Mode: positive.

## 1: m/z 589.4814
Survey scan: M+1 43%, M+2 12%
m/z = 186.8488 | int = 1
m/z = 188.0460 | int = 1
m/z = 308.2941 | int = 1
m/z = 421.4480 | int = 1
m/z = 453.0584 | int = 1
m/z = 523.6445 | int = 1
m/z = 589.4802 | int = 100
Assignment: Composition C35H66NaO5+; not identified further. Another ion of the same compound would help confirm this. Observed at 503 s. Collision energy 35.

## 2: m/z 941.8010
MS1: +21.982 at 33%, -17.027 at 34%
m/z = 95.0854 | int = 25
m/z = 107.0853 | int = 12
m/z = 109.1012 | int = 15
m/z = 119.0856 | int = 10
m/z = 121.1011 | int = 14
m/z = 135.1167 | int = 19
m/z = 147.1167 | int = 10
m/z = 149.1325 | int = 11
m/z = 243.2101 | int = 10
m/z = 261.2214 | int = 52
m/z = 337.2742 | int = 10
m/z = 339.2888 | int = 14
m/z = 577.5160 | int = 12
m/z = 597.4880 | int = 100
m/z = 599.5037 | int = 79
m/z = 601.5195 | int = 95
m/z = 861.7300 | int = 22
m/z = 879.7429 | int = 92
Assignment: Best ion formula, uncertain: C59H106NO7+. Observed at 603 s. Collision energy 35.

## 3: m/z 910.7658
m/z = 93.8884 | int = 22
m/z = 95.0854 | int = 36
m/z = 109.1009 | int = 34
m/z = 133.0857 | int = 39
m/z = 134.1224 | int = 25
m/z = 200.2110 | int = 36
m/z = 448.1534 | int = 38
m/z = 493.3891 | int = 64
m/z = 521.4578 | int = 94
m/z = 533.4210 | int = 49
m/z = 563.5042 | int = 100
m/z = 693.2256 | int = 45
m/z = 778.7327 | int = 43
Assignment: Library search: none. No confident formula. By mass alone: 109.1009 C8H13+, 95.0854 C7H11+. Observed at 537 s. Collision energy 35.

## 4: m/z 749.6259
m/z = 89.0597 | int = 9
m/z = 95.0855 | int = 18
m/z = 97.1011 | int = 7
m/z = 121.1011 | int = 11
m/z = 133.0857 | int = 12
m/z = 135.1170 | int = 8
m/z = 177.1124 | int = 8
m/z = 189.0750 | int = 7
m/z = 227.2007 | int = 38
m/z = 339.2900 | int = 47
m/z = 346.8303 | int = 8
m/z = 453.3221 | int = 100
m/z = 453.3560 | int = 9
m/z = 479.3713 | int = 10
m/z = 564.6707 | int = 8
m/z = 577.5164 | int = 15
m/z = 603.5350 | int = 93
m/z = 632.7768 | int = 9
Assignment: Likely the lipid PC O-34:0 (C42H86NO7P, [M+H]+). The selected precursor is its M+1 isotope peak. The spectrum may be mixed. Observed at 524 s. Collision energy 35.

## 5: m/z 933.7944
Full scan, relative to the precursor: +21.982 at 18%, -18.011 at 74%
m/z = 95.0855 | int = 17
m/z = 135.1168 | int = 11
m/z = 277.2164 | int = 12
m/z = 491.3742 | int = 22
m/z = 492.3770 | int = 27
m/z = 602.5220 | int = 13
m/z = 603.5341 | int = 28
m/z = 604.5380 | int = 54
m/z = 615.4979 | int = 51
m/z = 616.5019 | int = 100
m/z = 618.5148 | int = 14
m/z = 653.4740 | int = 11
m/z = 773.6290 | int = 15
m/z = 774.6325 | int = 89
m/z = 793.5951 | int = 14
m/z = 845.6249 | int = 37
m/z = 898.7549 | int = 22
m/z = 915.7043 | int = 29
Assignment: Composition C57H106NO8+; not identified further. The selected precursor is its M+1 isotope peak. Observed at 583 s. Collision energy 35.

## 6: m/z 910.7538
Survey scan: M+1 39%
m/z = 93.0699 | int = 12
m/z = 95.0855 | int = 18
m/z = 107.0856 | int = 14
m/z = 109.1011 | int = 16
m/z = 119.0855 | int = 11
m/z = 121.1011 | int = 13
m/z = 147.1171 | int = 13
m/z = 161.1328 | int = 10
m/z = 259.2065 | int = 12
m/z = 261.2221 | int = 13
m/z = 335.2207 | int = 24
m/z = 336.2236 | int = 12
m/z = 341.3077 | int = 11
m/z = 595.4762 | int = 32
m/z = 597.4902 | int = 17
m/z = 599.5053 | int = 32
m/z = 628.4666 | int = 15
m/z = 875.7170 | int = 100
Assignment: Composition C57H100NO7+; not identified further. Likely class: Glycerolipids. A better scan would help confirm this. Observed at 567 s. Collision energy 35.

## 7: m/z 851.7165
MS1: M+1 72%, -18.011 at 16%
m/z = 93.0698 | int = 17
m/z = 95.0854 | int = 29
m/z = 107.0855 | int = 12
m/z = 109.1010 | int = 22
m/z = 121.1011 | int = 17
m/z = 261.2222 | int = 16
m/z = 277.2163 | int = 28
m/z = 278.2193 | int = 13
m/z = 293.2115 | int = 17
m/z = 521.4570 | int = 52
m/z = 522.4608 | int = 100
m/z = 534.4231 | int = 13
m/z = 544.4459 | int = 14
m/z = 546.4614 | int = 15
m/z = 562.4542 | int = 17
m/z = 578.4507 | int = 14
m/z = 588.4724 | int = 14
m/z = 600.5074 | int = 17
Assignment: Best ion formula, uncertain: C51H96NO8+. The selected precursor is its M+1 isotope peak. Observed at 571 s. Collision energy 35.

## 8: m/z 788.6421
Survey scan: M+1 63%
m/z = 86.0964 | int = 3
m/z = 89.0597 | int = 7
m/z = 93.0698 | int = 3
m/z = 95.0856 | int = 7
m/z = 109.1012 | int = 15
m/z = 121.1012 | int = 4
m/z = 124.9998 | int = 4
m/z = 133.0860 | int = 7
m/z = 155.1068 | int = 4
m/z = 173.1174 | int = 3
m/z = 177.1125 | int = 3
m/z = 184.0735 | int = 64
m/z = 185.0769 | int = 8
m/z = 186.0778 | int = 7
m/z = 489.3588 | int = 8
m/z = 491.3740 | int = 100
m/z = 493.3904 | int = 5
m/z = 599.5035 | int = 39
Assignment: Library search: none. No confident formula. By mass alone: 109.1012 C8H13+, 95.0856 C7H11+, 89.0597 C4H9O2+. Observed at 508 s. Collision energy 35.

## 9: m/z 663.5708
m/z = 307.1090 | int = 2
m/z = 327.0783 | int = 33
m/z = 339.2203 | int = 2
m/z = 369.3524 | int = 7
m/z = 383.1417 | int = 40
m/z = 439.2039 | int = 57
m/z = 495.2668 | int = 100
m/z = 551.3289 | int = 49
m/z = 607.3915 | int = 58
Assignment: Composition C45H75O3+; not identified further. A better scan would help confirm this. Much of the strong signal is not assigned to this ion. The spectrum may be mixed. Observed at 585 s. Collision energy 35.

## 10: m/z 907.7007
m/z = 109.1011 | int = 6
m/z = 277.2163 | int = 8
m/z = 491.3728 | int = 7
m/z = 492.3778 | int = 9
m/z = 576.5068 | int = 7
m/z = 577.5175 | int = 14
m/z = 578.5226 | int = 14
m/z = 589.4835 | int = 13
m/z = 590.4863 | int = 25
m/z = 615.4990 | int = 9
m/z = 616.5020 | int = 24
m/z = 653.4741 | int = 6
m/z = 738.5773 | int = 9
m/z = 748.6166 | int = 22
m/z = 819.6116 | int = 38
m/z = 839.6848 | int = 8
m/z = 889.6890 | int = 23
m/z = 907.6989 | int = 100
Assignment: Best ion formula, uncertain: C55H96NaO8+. The spectrum may be mixed. Observed at 577 s. Collision energy 35.

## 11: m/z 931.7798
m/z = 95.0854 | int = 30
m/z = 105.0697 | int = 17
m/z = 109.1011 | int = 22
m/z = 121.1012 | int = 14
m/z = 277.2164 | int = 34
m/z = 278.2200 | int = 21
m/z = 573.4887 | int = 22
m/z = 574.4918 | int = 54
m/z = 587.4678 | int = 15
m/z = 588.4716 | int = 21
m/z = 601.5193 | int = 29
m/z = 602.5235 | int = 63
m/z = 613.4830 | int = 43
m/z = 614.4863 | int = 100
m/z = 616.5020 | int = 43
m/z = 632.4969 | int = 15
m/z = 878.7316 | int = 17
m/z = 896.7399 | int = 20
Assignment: Best ion formula, uncertain: C57H104NO8+. The selected precursor is its M+1 isotope peak. Observed at 576 s. Collision energy 35.

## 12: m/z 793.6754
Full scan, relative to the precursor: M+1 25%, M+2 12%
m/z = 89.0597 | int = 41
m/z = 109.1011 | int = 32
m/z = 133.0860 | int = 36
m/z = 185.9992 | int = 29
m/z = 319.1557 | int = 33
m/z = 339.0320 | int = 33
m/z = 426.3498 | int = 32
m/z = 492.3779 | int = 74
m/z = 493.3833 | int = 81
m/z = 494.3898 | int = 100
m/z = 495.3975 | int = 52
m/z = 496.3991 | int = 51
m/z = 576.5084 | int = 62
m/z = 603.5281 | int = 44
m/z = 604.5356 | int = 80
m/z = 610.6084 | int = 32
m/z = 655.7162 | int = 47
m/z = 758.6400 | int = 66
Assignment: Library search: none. No confident formula. By mass alone: 109.1011 C8H13+, 89.0597 C4H9O2+. Observed at 538 s. Collision energy 35.

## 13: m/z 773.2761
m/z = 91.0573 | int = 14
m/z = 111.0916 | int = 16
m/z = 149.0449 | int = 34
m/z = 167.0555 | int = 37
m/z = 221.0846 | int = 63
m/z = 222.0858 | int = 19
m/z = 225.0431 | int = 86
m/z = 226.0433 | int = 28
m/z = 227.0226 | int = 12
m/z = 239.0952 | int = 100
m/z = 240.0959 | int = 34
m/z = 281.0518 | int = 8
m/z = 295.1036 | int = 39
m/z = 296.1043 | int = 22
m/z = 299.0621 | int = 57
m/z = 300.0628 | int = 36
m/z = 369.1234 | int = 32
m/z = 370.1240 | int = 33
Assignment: Likely siloxane background ion. Observed at 581 s. Collision energy 35.

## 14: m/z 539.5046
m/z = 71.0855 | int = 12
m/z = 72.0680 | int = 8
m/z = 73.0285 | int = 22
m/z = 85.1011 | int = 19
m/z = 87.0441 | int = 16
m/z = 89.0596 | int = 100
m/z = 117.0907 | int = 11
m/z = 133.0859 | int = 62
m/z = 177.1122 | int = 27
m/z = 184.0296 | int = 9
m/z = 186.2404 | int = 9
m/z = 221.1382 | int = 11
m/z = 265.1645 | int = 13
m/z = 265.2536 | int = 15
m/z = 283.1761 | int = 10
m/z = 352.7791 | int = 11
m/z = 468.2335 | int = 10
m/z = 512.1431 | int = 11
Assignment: Best ion formula, uncertain: C34H67O4+. Observed at 534 s. Collision energy 35.

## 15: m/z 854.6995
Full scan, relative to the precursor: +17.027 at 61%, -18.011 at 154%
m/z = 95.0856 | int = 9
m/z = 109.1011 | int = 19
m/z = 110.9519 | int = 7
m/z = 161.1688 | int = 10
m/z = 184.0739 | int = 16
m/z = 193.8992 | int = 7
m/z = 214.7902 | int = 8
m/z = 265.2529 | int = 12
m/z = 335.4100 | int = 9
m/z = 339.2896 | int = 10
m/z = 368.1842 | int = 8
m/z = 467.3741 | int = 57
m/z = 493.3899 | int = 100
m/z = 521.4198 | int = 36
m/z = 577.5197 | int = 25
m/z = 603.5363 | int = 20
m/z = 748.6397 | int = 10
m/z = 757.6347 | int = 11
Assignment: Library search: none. No confident formula. By mass alone: 109.1011 C8H13+, 95.0856 C7H11+. Observed at 562 s. Collision energy 35.

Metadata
Source: Homo sapiens
Instrument: Obitrap ID-X Tribrid
Method: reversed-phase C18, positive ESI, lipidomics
Clinical group: deceased body donor
Time: 2-10 days (fresh, pre-placement)
Material: tibial bone
Decomposition stage: Fresh
Project: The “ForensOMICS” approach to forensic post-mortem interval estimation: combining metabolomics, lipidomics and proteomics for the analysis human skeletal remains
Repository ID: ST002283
